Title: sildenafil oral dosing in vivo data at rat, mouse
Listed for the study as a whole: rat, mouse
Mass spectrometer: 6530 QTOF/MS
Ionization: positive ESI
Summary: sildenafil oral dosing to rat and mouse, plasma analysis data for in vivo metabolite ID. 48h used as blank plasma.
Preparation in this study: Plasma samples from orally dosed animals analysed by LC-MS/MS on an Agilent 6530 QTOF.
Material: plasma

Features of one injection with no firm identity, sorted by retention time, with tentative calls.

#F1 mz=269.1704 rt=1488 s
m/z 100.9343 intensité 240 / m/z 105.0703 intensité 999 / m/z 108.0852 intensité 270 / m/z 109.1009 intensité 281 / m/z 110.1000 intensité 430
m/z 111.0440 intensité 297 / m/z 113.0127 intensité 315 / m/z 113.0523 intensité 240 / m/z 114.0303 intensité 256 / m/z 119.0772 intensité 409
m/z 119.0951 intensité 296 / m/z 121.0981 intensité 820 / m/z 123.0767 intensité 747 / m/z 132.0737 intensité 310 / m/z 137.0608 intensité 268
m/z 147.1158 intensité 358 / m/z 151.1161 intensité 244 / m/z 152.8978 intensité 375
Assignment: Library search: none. Formula: undetermined. Fragments with one fitting formula: 105.0703 C8H9+.

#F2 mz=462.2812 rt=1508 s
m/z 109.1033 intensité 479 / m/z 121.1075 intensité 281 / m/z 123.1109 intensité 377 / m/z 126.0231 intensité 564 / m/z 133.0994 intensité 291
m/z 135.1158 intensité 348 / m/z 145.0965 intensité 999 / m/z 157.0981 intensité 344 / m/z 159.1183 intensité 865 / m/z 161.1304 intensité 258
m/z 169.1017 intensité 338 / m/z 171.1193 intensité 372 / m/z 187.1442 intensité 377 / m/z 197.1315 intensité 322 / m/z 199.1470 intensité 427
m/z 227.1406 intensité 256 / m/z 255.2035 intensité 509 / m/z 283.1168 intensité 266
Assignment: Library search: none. Formula: undetermined. Fragments with one fitting formula: 169.1017 C13H13+, 145.0965 C6H13N2O2+, 135.1158 C10H15+.

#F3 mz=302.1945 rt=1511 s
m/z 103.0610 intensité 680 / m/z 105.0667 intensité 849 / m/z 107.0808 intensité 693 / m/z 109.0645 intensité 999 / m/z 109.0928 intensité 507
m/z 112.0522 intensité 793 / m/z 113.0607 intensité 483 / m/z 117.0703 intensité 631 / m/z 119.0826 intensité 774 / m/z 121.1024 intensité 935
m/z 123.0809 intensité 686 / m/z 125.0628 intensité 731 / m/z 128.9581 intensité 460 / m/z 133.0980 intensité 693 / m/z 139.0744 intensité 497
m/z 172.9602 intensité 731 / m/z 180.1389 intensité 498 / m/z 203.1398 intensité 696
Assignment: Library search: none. Formula: undetermined. Fragments with one fitting formula: 117.0703 C9H9+, 107.0808 C3H11N2O2+.

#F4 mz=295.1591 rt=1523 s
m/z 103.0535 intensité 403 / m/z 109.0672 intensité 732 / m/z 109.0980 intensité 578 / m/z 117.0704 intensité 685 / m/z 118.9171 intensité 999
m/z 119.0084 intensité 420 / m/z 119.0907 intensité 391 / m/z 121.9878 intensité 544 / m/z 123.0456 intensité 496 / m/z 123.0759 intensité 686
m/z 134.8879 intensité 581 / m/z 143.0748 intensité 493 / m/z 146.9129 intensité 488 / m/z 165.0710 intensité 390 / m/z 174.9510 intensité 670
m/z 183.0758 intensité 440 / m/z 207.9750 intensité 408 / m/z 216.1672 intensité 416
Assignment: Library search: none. Formula: undetermined. Fragments with one fitting formula: 117.0704 C9H9+.

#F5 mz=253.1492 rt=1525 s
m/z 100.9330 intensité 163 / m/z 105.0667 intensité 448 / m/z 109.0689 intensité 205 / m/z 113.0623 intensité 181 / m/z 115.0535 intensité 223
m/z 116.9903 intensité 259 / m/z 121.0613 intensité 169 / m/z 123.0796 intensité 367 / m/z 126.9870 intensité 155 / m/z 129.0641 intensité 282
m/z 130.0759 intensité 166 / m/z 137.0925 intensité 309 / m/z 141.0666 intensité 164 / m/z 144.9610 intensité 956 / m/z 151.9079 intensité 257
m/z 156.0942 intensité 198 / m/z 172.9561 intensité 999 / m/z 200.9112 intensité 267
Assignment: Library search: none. Formula: undetermined.

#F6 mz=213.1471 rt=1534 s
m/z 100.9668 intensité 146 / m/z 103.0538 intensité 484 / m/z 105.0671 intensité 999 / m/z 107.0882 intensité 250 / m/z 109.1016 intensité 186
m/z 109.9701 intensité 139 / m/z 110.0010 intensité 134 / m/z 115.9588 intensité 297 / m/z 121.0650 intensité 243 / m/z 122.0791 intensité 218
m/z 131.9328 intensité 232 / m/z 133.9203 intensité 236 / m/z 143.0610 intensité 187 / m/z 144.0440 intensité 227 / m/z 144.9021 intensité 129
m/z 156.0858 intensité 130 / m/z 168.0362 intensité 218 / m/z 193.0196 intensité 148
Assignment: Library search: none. Formula: undetermined. Fragments with one fitting formula: 109.1016 C8H13+.

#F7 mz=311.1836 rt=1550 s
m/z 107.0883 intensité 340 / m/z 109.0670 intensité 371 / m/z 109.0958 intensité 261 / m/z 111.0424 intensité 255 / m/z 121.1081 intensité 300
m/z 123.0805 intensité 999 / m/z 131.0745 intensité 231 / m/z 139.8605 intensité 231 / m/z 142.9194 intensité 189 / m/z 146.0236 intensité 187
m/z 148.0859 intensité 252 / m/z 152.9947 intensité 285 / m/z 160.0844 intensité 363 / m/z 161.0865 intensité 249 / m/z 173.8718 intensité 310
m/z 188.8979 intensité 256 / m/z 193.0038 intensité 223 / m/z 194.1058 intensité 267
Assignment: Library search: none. Formula: undetermined. Fragments with one fitting formula: 148.0859 C8H10N3+.

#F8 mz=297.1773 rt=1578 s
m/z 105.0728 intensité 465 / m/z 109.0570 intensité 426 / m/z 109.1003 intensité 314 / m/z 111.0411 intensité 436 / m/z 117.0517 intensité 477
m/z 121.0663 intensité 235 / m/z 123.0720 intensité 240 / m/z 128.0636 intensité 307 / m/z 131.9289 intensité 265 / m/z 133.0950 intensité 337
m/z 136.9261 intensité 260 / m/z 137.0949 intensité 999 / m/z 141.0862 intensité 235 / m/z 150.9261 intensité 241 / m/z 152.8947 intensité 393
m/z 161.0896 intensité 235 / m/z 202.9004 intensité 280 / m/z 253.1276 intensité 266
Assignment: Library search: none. Formula: undetermined. Fragments with one fitting formula: 109.1003 C8H13+.
